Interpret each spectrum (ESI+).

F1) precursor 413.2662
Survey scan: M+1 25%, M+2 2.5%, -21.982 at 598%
413.2660:100[C24H38NaO4+ (precursor)] 301.1406:36[C16H22NaO4+] 88.1114:9
ID: Ion formula C24H38NaO4+; adduct and structure open. Class: Benzene and substituted derivatives. A better scan would help confirm this. RT = 1106 s Collision energy 30.
Ranked candidates for C24H38O4 [M+Na]+: Dioctyl Phthalate, CCCCCCCCOC(=O)c1ccccc1C(=O)OCCCCCCCC (20%) | Diisooctyl phthalate, CC(C)CCCCCOC(=O)c1ccccc1C(=O)OCCCCCC(C)C (7%) | CCCCCCC(C)OC(=O)c1ccccc1C(=O)OC(C)CCCCCC (4%) | other (69%)

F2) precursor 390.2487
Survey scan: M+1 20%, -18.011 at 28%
167.0338:16[C8H7O4+] 149.0231:100[C8H5O3+] 142.1267:5 135.8676:5 88.1119:16[C5H14N+] 71.0855:13[C5H11+] 57.0699:8[C4H9+]
ID: Ion formula probably C19H36NO7+. This ion alone may not settle the call. RT = 1106 s Collision energy 30.

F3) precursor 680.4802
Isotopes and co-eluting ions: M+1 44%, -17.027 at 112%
607.3921:58 551.3286:42[C34H48O4P+] 495.2642:83[C30H40O4P+] 378.4223:37 111.0442:100 88.1119:53
ID: Ion formula C42H67NO4P+; adduct and structure open. This ion alone may not settle the call. RT = 1107 s Collision energy 30.

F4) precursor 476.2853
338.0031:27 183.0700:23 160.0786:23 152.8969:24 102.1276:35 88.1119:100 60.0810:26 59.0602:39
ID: Fragments with one fitting formula: 102.1276 C6H16N+, 88.1119 C5H14N+, 60.0810 C3H10N+, 59.0602 C2H7N2+. Formula: undetermined. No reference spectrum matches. The spectrum may be mixed. RT = 1105 s Collision energy 30.

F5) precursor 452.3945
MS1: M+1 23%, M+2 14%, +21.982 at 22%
389.9445:65 239.1485:76[C10H23O6+] 133.0858:85 109.9368:90 89.0598:100 88.1123:68 59.0602:68
ID: Ion formula probably C24H54NO6+. RT = 1106 s Collision energy 30.

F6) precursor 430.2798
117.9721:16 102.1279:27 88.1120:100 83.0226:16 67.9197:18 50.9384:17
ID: Fragments with one fitting formula: 102.1279 C6H16N+, 88.1120 C5H14N+. Formula: undetermined. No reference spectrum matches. The spectrum may be mixed. RT = 1107 s Collision energy 30.

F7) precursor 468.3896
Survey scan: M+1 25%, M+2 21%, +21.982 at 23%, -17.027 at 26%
298.3737:42 283.1748:100[C12H27O7+] 275.1105:46 167.0216:41 133.0859:97 89.0597:99 88.1122:80
ID: Ion formula probably C24H54NO7+. RT = 1105 s Collision energy 30.

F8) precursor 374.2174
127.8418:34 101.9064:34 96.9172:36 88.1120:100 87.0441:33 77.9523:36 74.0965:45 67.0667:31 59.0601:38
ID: Ion formula probably C18H32NO7+. A better scan would help confirm this. Some main peaks are unassigned, so the spectrum may be mixed. The spectrum may be mixed. RT = 1105 s Collision energy 30.

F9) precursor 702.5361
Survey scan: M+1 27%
533.4245:24 526.9130:24 413.4238:22 393.1512:25 215.2712:21 133.0862:91[C6H13O3+] 89.0597:100[C4H9O2+]
ID: Ion formula probably C35H76NO12+. RT = 1105 s Collision energy 30.

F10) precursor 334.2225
113.0594:83[C6H9O2+] 101.0601:54[C5H9O2+] 97.0643:100[C6H9O+] 51.9817:52 50.9579:45
ID: Ion formula probably C16H32NO6+. The spectrum may be mixed. RT = 1106 s Collision energy 30.

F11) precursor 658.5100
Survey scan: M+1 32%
463.8495:14 459.2742:17 366.8109:16 177.1121:32[C8H17O4+] 133.0862:83[C6H13O3+] 89.0658:18 89.0597:100[C4H9O2+]
ID: C33H72NO11+; most likely C33H68O11 as [M+NH4]+. No structure assigned. Class: Organooxygen compounds. RT = 1107 s Collision energy 30.
Ranked candidates for C33H68O11 [M+NH4]+: C13-Alcohol-10-ethoxylate, CCCCCCCCCCCCCOCCOCCOCCOCCOCCOCCOCCOCCOCCOCCO (23%) | CCCCCCCCCCCC(C)OCCOCCOCCOCCOCCOCCOCCOCCOCCOCCO (20%) | CC(C)CCCCCCCCCCOCCOCCOCCOCCOCCOCCOCCOCCOCCOCCO (5%) | other (52%)

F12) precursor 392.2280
168.0370:6 167.0342:12[C8H7O4+] 150.0265:36 149.0232:100[C8H5O3+] 88.1122:10[C5H14N+] 72.0888:3 71.0856:9[C5H11+] 57.0699:11[C4H9+]
ID: Ion formula probably C18H34NO8+. This ion alone may not settle the call. The spectrum may be mixed. RT = 1106 s Collision energy 30.

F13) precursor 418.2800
288.8492:35 136.8218:35 102.1276:53[C6H16N+] 88.1121:100[C5H14N+] 59.0606:52
ID: Ion formula probably C21H40NO7+. A better scan would help confirm this. The spectrum may be mixed. RT = 1105 s Collision energy 30.

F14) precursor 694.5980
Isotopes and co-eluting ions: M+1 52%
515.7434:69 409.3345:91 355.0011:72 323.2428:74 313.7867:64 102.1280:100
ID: Ion formula C42H80NO6+; adduct and structure open. A better scan would help confirm this. RT = 1107 s Collision energy 30.

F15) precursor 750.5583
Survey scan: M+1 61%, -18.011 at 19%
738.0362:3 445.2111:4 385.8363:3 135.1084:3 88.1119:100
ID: Fragments with one fitting formula: 88.1119 C5H14N+. Tentative formulas, best first: C47H77NO4P+ (score 0.11, explains 58%). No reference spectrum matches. RT = 1106 s Collision energy 30.

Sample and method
Species: Caenorhabditis elegans
Mass spectrometer: Thermo Orbitrap ID-X Tribrid
Method: positive mode lipidomics, C18
Time: day 1 adult
Genotype: osm-8(dr170) mutant
Material: whole worms (day 1 adults)
Medium: NGM plates with OP50, 51 mM NaCl
Sample metadata: sample source: C.Elegans tissue
Study: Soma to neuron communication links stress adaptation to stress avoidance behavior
